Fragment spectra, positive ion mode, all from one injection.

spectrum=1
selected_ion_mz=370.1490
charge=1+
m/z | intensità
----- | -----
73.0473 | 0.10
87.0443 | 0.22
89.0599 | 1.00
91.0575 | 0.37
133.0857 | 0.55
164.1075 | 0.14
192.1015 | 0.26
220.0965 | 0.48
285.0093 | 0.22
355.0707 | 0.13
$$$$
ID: Fragment formulas: 220.0965 C12H14NO3+, 133.0857 C6H13O3+, 89.0599 C4H9O2+. Best ion formula, uncertain: C17H24NO8+. Retention time: 31 s.

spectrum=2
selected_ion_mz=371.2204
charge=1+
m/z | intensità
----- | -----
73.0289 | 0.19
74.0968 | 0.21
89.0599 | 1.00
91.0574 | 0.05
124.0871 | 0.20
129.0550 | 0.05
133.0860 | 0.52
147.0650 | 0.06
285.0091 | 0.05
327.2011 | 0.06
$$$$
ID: Best ion formula, uncertain: C18H36KO5+. Another ion of the same compound would help confirm this. Retention time: 267 s.

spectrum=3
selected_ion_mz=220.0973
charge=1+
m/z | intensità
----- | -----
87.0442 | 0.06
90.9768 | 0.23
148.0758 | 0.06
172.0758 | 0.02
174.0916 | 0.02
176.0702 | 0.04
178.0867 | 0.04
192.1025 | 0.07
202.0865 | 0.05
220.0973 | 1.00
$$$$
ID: Mass differences fit H2O to 202.0865, CO to 192.1025, C2H2O to 178.0867. Fragments: 202.0865 C12H12NO2+, 192.1025 C11H14NO2+, 178.0867 C10H12NO2+, 176.0702 C10H10NO2+, 148.0758 C9H10NO+, 87.0442 C4H7O2+. Best ion formula, uncertain: C12H14NO3+. Retention time: 85 s.

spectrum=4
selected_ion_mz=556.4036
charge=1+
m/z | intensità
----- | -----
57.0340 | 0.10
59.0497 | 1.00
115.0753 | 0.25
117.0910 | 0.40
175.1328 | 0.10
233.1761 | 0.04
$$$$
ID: C27H58NO10+; most likely C27H54O10 as [M+NH4]+. No structure assigned. A better scan would help confirm this. Retention time: 266 s.
Structure candidates for C27H54O10 [M+NH4]+, most likely first: CC(O)COC(C)COC(C)COC(C)COC(C)COC(C)COC(C)COC(C)COCC1CO1 (in silico), p=9% | CC(CO)OCC(C)OCC(C)OCC(C)OCC(C)OCC(C)OCC(C)OCC(C)OCC1CO1 (in silico), p=3% | not listed, p=88%

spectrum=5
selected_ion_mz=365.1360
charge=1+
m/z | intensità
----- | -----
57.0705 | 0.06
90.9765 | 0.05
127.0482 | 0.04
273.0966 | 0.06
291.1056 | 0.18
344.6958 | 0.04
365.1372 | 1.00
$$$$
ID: The ion is C20H22NaO5+. Another ion of the same compound would help confirm this. Retention time: 214 s.

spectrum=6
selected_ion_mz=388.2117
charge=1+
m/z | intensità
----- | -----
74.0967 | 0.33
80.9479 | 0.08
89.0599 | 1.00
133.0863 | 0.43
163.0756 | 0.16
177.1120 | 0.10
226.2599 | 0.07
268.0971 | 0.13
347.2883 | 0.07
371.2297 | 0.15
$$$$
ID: Peaks explained: 163.0756 C10H11O2+, 74.0967 C4H12N+. Best ion formula, uncertain: C22H30NO5+. Retention time: 294 s.

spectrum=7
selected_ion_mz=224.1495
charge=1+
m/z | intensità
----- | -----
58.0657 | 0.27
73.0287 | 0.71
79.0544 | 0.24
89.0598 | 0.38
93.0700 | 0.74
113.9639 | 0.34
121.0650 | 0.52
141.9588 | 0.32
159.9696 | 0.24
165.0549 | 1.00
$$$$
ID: By mass alone: 89.0598 C4H9O2+, 58.0657 C3H8N+. Often a marker: 89.0598 (polyethylene glycol unit); isomers are possible. No formula scored well. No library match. Retention time: 32 s.

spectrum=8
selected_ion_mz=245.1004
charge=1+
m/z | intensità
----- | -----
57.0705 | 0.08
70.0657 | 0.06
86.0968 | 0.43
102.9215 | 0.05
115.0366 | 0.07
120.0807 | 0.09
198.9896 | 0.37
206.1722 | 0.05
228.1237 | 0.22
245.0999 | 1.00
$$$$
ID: By mass alone: 120.0807 C8H10N+, 86.0968 C5H12N+, 70.0657 C4H8N+, 57.0705 C4H9+. Often a marker: 120.0807 (phenylalanine immonium), 86.0968 (leucine or isoleucine immonium); isomers are possible. No formula scored well. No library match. Retention time: 11 s.

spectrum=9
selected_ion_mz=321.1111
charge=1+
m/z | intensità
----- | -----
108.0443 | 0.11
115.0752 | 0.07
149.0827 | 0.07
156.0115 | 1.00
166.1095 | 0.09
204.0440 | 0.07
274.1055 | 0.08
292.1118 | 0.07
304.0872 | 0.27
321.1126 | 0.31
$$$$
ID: Fragments: 304.0872 C13H14N5O2S+, 156.0115 C6H6NO2S+. C13H17N6O2S+; most likely C13H16N6O2S as [M+H]+. No structure assigned. Class: Benzene and substituted derivatives. Retention time: 180 s.
Structure candidates for C13H16N6O2S [M+H]+, most likely first: Cc1cc(C)nc(NC(N)=NS(=O)(=O)c2ccc(N)cc2)n1 (in silico), p=23% | not listed, p=77%

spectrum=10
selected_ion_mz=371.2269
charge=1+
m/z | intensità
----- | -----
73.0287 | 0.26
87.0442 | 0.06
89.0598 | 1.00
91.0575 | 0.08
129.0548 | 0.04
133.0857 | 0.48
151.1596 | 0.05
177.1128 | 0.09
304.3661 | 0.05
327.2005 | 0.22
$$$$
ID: Peaks explained: 133.0857 C6H13O3+, 89.0598 C4H9O2+, 73.0287 C3H5O2+. [M+H]+ of C16H34O9, probably Octaethylene glycol, OCCOCCOCCOCCOCCOCCOCCOCCO. Class: Organooxygen compounds. Retention time: 158 s.
Structure candidates for C16H34O9 [M+H]+, most likely first: Octaethylene glycol, OCCOCCOCCOCCOCCOCCOCCOCCO, p=89% | not listed, p=11%

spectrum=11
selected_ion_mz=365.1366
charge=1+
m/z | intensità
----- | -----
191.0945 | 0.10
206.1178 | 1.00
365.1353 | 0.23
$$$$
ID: Best ion formula, uncertain: C20H22NaO5+. A better scan would help confirm this. Much of the strong signal is not assigned to this ion. Retention time: 108 s.

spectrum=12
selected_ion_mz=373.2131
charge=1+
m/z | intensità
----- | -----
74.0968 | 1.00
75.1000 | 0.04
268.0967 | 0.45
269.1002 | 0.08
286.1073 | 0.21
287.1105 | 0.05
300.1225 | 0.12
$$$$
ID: By mass alone: 74.0968 C4H12N+. Tentative formulas, best first: C21H29N2O4+ (59% of fragment height). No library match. Retention time: 258 s.

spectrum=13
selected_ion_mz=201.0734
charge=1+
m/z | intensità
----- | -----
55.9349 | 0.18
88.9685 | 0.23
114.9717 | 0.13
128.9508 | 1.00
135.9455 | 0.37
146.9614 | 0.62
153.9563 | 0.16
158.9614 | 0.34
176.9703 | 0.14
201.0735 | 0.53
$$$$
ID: Reads as inorganic or metal-containing ion. Retention time: 167 s.

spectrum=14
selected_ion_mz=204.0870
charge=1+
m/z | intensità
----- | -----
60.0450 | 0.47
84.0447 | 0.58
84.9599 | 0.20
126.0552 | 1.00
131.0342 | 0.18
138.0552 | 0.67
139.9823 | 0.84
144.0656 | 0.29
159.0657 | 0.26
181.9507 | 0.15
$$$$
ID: Mass differences fit CH3NO to 159.0657, C2H4O2 to 144.0656. Fragment formulas: 138.0552 C7H8NO2+, 126.0552 C6H8NO2+, 84.0447 C4H6NO+, 60.0450 C2H6NO+. Tentatively N-acetylglucosamine, CC(=O)NC1C(O)OC(CO)C(O)C1O or a related isomer (C8H15NO6, [M+H-H2O]+). Class: Organooxygen compounds. Retention time: 136 s.
Structure candidates for C8H15NO6 [M+H-H2O]+, most likely first: N-acetylglucosamine, CC(=O)NC1C(O)OC(CO)C(O)C1O, p=25% | N-Acetyl-D-Mannosamine, CC(=O)NC(C=O)C(O)C(O)C(O)CO, p=6% | not listed, p=69%

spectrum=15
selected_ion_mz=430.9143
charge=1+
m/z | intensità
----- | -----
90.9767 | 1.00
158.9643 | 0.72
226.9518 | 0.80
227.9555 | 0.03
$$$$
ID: Reads as salt cluster ion (C6H6O12Na7+). Retention time: 16 s.

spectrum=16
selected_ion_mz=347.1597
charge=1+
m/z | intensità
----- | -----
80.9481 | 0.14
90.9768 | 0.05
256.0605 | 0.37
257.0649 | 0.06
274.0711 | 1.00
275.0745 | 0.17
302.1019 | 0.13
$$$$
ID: Mass differences fit C2H7N to 302.1019. Best ion formula, uncertain: C18H23N2O5+. Another ion of the same compound would help confirm this. Retention time: 246 s.

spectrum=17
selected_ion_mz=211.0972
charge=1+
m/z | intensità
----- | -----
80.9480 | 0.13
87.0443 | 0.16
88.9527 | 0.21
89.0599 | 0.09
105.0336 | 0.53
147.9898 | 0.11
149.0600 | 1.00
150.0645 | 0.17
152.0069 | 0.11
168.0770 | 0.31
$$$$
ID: Fragments: 149.0600 C9H9O2+, 105.0336 C7H5O+, 89.0599 C4H9O2+, 87.0443 C4H7O2+. [M+H]+ of C11H14O4, probably 2-(2-Hydroxyethoxy)ethyl benzoate, O=C(OCCOCCO)c1ccccc1. Class: Benzene and substituted derivatives. Retention time: 274 s.
Structure candidates for C11H14O4 [M+H]+, most likely first: 2-(2-Hydroxyethoxy)ethyl benzoate, O=C(OCCOCCO)c1ccccc1, p=72% | not listed, p=28%

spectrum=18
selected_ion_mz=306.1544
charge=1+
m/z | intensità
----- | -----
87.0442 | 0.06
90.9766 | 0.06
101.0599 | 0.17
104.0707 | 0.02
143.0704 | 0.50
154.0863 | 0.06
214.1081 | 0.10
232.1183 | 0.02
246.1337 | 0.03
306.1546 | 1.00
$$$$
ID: By mass alone: 87.0442 C4H7O2+. Tentative formulas, best first: C13H24NO7+ (78% of fragment height). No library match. Retention time: 45 s.

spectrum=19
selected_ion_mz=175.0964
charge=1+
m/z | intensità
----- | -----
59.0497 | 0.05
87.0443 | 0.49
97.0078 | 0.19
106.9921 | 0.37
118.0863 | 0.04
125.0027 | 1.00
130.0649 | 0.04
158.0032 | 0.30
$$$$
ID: Main product ions: 87.0443 C4H7O2+, 59.0497 C3H7O+. C8H15O4+; most likely C8H14O4 as [M+H]+. No structure assigned. Much of the strong signal is not assigned to this ion. Retention time: 85 s.

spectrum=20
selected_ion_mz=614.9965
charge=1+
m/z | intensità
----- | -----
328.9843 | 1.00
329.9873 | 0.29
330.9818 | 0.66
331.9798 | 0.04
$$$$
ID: Reads as inorganic or metal-containing ion. Retention time: 149 s.

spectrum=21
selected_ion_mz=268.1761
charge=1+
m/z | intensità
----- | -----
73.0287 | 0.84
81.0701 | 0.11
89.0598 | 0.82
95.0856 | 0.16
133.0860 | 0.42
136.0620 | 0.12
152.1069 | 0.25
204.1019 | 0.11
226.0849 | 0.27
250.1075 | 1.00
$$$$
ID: Main product ions: 89.0598 C4H9O2+, 73.0287 C3H5O2+. Best ion formula, uncertain: C11H26NO6+. Retention time: 68 s.

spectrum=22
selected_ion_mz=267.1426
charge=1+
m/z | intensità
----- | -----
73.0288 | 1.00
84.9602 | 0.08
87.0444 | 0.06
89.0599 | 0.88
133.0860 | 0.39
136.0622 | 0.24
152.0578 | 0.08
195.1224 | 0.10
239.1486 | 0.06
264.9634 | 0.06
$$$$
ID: C11H23O7+; most likely C11H22O7 as [M+H]+. No structure assigned. A better scan would help confirm this. Retention time: 28 s.
Structure candidates for C11H22O7 [M+H]+, most likely first: O=COCCOCCOCCOCCOCCO (in silico), p=16% | not listed, p=84%

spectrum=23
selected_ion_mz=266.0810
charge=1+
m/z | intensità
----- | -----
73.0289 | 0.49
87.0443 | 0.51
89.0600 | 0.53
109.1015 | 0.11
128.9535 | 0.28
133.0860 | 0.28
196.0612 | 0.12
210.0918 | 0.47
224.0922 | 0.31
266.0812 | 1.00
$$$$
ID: By mass alone: 109.1015 C8H13+, 89.0600 C4H9O2+, 87.0443 C4H7O2+, 73.0289 C3H5O2+. Often a marker: 89.0600 (polyethylene glycol unit); isomers are possible. No formula scored well. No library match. Retention time: 290 s.

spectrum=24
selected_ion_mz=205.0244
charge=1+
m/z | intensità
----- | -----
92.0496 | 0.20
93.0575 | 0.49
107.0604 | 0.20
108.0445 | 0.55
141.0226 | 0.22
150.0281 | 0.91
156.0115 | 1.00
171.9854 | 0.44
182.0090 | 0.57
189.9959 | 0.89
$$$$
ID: No formula scored well. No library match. Retention time: 130 s.

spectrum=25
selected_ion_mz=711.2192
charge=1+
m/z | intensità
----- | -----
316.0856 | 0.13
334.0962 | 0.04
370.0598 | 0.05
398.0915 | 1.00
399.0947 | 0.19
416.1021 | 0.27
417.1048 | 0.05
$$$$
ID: Tentative formulas, best first: C26H39N4O19+ (100% of fragment height). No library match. Retention time: 283 s.

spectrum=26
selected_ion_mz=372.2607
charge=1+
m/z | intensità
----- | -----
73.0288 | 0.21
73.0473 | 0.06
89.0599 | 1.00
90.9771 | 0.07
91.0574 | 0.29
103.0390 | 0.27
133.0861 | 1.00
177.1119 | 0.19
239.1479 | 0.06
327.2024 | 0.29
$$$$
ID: Mass differences fit C2H7N to 327.2024. Fragments: 327.2024 C14H31O8+, 177.1119 C8H17O4+, 133.0861 C6H13O3+, 103.0390 C4H7O3+, 89.0599 C4H9O2+, 73.0288 C3H5O2+. C16H38NO8+; most likely C16H34O8 as [M+NH4]+. No structure assigned. Retention time: 113 s.

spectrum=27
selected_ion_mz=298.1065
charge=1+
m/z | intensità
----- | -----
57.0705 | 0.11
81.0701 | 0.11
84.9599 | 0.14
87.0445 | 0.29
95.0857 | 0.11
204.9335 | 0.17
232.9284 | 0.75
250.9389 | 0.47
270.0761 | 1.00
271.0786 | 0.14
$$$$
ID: Mass differences fit C2H4 to 270.0761. C17H16NO4+; most likely C17H15NO4 as [M+H]+. No structure assigned. Much of the strong signal is not assigned to this ion. Retention time: 270 s.

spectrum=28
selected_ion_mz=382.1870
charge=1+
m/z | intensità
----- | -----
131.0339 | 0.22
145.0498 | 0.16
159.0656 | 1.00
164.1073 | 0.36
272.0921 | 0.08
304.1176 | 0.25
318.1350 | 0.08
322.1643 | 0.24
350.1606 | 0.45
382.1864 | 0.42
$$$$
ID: Mass differences fit CH4O to 350.1606. Tentative formulas, best first: C19H28NO7+ (82% of fragment height). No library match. Retention time: 136 s.

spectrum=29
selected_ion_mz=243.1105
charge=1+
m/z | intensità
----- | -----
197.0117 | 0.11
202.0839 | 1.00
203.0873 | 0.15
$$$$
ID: Best ion formula, uncertain: C12H14F3N2+. Retention time: 145 s.

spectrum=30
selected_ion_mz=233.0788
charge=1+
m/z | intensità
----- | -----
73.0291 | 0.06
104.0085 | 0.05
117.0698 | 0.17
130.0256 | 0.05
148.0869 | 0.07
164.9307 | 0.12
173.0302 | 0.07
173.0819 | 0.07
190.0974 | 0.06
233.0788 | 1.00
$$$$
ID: Best ion formula, uncertain: C11H14NaO4+. Another ion of the same compound would help confirm this. Retention time: 291 s.

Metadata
Organism or sample type: Mus musculus
MS platform: Q Exactive
Run details: material: feces; method: C18 UHPLC, Q Exactive, positive mode; run type: standard; strain: C57BL/6N
Project: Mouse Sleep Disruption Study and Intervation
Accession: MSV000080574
